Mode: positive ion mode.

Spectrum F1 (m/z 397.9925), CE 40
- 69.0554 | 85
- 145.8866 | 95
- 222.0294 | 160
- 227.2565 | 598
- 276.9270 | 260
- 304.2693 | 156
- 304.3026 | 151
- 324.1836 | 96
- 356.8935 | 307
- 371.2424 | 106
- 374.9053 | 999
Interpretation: Likely inorganic or metal-containing ion. This scan alone may not settle the call. It comes off at 18.7 min.

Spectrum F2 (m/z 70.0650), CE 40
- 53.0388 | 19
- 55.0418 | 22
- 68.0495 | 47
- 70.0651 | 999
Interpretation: The ion is C4H8N+. It comes off at 19.2 min.

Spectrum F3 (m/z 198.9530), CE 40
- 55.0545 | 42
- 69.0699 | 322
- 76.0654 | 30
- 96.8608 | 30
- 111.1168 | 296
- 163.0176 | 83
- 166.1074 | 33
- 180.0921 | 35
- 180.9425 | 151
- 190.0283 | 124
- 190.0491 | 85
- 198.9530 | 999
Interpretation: The ion is CH6NaO6P2+. This scan alone may not settle the call. It comes off at 19.3 min.

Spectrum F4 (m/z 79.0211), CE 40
- 61.0107 | 155 = C2H5S+ (loss of H2O)
- 62.0186 | 39
- 63.9977 | 504
- 79.0211 | 999 = C2H7OS+ precursor
Interpretation: Tentatively Dimethyl sulfoxide, C[S+](C)[O-] (C2H6OS, [M+H]+). It comes off at 18.7 min.
Ranked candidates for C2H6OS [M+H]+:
- Dimethyl sulfoxide, C[S+](C)[O-] 65%
- not listed 35%

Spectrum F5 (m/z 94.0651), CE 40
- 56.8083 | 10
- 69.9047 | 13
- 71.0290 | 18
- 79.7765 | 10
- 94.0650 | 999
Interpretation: Best ion formula, uncertain: C6H8N+. May be an in-source fragment. It comes off at 18.7 min.

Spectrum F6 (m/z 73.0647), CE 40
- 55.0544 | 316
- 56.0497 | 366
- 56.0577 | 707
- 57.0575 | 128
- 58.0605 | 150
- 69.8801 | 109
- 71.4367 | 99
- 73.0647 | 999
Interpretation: The ion is C4H9O+. May be an in-source fragment. It comes off at 19.2 min.

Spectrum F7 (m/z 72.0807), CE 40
- 55.0543 | 412 = C4H7+ (loss of NH3)
- 57.0574 | 122
- 72.0807 | 999 = C4H10N+ precursor
Interpretation: The ion is C4H10N+. It comes off at 18.7 min.

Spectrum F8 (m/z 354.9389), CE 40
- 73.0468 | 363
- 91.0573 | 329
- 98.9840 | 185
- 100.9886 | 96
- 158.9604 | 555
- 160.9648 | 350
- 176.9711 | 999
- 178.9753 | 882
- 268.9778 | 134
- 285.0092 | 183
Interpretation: Likely inorganic or metal-containing ion. It comes off at 18.7 min.

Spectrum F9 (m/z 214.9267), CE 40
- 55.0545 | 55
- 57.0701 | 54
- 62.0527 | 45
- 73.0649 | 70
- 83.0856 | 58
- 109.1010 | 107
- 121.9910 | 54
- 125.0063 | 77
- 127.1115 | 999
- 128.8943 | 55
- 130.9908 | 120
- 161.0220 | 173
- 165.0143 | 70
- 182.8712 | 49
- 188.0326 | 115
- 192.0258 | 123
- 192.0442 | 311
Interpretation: Best ion formula, uncertain: CH6KO6P2+. This ion alone may not settle the call. Much of the strong signal is not assigned to this ion. It comes off at 19.2 min.

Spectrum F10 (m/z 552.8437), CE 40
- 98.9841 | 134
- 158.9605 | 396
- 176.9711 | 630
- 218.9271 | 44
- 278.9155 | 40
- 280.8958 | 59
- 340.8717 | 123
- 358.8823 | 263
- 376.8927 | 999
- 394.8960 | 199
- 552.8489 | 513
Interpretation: Likely inorganic or metal-containing ion. It comes off at 18.7 min.

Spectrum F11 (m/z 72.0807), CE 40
- 55.0544 | 439 = C4H7+ (loss of NH3)
- 57.0574 | 128
- 72.0807 | 999 = C4H10N+ precursor
Interpretation: The ion is C4H10N+. It comes off at 19.2 min.

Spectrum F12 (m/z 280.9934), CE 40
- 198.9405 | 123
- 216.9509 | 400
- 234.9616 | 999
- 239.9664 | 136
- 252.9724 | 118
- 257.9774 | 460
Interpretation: Likely inorganic or metal-containing ion. It comes off at 18.7 min.

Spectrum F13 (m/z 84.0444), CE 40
- 51.1492 | 29
- 53.5876 | 21
- 56.0496 | 236 = C3H6N+ (loss of CO)
- 67.3856 | 21
- 68.3224 | 23
- 84.0443 | 999 = C4H6NO+ precursor
Interpretation: The ion is C4H6NO+. May be an in-source fragment. It comes off at 19.1 min.

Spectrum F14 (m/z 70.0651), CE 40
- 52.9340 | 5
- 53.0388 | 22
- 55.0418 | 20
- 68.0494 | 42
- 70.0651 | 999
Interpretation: The ion is C4H8N+. It comes off at 19.0 min.

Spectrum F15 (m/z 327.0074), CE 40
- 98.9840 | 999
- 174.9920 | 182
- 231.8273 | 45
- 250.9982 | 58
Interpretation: Best ion formula, uncertain: C9H19Cl3O4P+. Class: Organic phosphoric acids and derivatives. It comes off at 18.6 min.
Ranked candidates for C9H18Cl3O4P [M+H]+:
- Tris(1-chloro-2-propyl)phosphate, CC(CCl)OP(=O)(OC(C)CCl)OC(C)CCl 30%
- Tris(2-chloropropyl) phosphate, CC(Cl)COP(=O)(OCC(C)Cl)OCC(C)Cl 4%
- not listed 66%

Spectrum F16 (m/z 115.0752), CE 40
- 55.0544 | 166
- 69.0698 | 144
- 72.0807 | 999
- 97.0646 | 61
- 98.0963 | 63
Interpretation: Likely formula C6H10O2 ([M+H]+, ion C6H11O2+). Much of the strong signal is not assigned to this ion. The spectrum may be mixed. It comes off at 18.6 min.

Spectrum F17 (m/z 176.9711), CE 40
- 98.9840 | 290
- 158.9604 | 999 = CH5O5P2+ (loss of H2O)
- 176.9710 | 479 = CH7O6P2+ precursor
Interpretation: Tentatively Medronic acid, O=P(O)(O)CP(=O)(O)O or a related isomer (CH6O6P2, [M+H]+). It comes off at 18.6 min.
Ranked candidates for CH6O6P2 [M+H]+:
- Medronic acid, O=P(O)(O)CP(=O)(O)O 47%
- not listed 53%

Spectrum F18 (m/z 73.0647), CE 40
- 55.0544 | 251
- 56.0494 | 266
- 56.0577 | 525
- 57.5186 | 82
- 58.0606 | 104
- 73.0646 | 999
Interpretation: Likely formula C4H8O ([M+H]+, ion C4H9O+). It comes off at 18.7 min.

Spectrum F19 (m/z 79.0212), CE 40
- 61.0107 | 170 = C2H5S+ (loss of H2O)
- 62.0185 | 43
- 63.9978 | 581
- 79.0211 | 999 = C2H7OS+ precursor
Interpretation: Tentatively Dimethyl sulfoxide, C[S+](C)[O-] (C2H6OS, [M+H]+). It comes off at 19.1 min.
Ranked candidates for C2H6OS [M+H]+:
- Dimethyl sulfoxide, C[S+](C)[O-] 65%
- not listed 35%

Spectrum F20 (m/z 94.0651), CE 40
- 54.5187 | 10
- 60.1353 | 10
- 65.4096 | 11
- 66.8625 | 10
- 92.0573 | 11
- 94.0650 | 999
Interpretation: Best ion formula, uncertain: C6H8N+. May be an in-source fragment. It comes off at 19.2 min.

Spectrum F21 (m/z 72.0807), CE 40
- 55.0544 | 397 = C4H7+ (loss of NH3)
- 56.0496 | 17 = C3H6N+ (loss of CH4)
- 57.0574 | 120
- 72.0807 | 999 = C4H10N+ precursor
Interpretation: The ion is C4H10N+. It comes off at 19.0 min.

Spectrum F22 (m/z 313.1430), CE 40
- 91.0541 | 999 = C7H7+
- 149.0233 | 389 = C8H5O3+
- 193.1331 | 62
- 241.0750 | 60
Interpretation: [M+H]+ of C19H20O4; probably Benzyl butyl phthalate, CCCCOC(=O)c1ccccc1C(=O)OCc1ccccc1 or a near isomer. It comes off at 18.7 min.
Ranked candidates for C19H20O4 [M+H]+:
- Benzyl butyl phthalate, CCCCOC(=O)c1ccccc1C(=O)OCc1ccccc1 86%
- not listed 14%

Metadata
Acquired on: Thermo Q Exactive HF-X Orbitrap
Method: data-dependent MS/MS, positive mode
Run type: pooled QC
Run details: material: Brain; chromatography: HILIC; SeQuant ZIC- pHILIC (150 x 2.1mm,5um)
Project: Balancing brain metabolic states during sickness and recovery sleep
